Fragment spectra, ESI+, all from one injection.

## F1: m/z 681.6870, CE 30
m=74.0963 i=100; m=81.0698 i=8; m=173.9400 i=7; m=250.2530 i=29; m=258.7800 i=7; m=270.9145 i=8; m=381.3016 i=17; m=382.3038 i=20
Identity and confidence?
Tentative formulas, best first: C43H89N2O3+ (52% of fragment height). If right, neutral C43H88N2O3, [M+H]+. Under C43H89N2O3+: assigned ions: 250.2530 C17H32N+, 81.0698 C6H9+, 74.0963 C4H12N+. Observed at 17.8 min.

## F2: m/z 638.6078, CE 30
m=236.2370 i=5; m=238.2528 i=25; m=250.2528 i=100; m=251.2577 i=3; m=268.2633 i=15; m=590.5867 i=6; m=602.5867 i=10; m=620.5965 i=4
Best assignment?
Probably Cer 40:1;O3, C40H79NO4, as [M+H]+. (p = 0.88). Observed at 17.8 min.
Fragment ions: 602.5867 C40H76NO2+ (loss of 2 H2O) | 590.5867 C39H76NO2+ (loss of CH4O2) | 268.2633 C17H34NO+ | 250.2528 C17H32N+ | 238.2528 C16H32N+ | 236.2370 C16H30N+

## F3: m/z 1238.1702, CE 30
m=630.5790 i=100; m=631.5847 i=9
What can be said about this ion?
Best ion formula, uncertain: C78H154N2NaO6+. Another ion of the same compound would help confirm this. Much of the strong signal is not assigned to this ion. Observed at 17.8 min.

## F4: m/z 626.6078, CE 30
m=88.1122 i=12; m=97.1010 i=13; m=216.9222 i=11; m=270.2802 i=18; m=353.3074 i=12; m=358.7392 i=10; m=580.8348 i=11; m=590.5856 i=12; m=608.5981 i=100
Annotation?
Tentatively the lipid Cer 39:0;O3 (C39H79NO4, [M+H]+). (p = 0.55). Observed at 17.8 min.
Fragment ions: 608.5981 C39H78NO3+ (loss of H2O) | 590.5856 C39H76NO2+ (loss of 2 H2O) | 97.1010 C7H13+ | 88.1122 C5H14N+

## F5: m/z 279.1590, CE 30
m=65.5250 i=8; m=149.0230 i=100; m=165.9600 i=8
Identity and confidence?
Likely formula C16H22O4 ([M+H]+, ion C16H23O4+). This scan alone may not settle the call. (p = 0.89). Observed at 17.8 min.
Ranked candidates for C16H22O4 [M+H]+: Dibutyl phthalate, CCCCOC(=O)c1ccccc1C(=O)OCCCC (0.30) | Diisobutyl phthalate, CC(C)COC(=O)c1ccccc1C(=O)OCC(C)C (0.12) | something else (0.58)
Fragment ions: 149.0230 C8H5O3+ (loss of C8H18O)

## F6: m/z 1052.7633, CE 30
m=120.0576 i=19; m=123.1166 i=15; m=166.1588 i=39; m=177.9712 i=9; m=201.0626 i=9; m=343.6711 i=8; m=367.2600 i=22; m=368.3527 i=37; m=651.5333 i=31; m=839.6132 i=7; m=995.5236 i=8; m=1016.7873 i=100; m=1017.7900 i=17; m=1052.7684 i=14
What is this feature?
Losses from the precursor: HCl to 1016.7873. Small ions: 166.1588 C11H20N+, 123.1166 C9H15+. Observed at 17.8 min.

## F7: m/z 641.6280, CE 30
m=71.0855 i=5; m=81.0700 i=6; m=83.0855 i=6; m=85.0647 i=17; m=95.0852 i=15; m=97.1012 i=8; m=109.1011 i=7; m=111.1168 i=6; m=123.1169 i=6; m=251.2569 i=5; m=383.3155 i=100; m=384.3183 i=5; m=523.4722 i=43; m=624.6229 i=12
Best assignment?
Small ions: 123.1169 C9H15+, 111.1168 C8H15+, 109.1011 C8H13+, 97.1012 C7H13+, 95.0852 C7H11+, 85.0647 C5H9O+, 83.0855 C6H11+, 81.0700 C6H9+. The spectrum may be mixed. Observed at 17.8 min.

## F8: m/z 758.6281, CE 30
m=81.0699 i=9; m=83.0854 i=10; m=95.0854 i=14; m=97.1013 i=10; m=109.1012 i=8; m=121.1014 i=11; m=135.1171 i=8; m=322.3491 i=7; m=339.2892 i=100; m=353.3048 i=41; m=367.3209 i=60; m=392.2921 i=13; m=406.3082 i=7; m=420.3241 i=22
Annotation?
Tentative formulas, best first: C47H84NO6+ (87% of fragment height). If right, neutral C47H80O6, [M+NH4]+. Under C47H84NO6+: main product ions: 367.3209 C23H43O3+, 353.3048 C22H41O3+, 339.2892 C21H39O3+, 135.1171 C10H15+, 121.1014 C9H13+, 109.1012 C8H13+, 97.1013 C7H13+, 95.0854 C7H11+, 83.0854 C6H11+, 81.0699 C6H9+. The spectrum may be mixed. Observed at 17.8 min.

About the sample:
Sample origin: Caenorhabditis elegans
Mass spectrometer: Thermo Orbitrap ID-X Tribrid
Run details: material: whole worms (day 1 adults); medium: NGM plates with OP50, 51 mM NaCl; genotype: wild type; time: day 1 adult; method: positive mode lipidomics, C18; sample source: C.Elegans tissue
Data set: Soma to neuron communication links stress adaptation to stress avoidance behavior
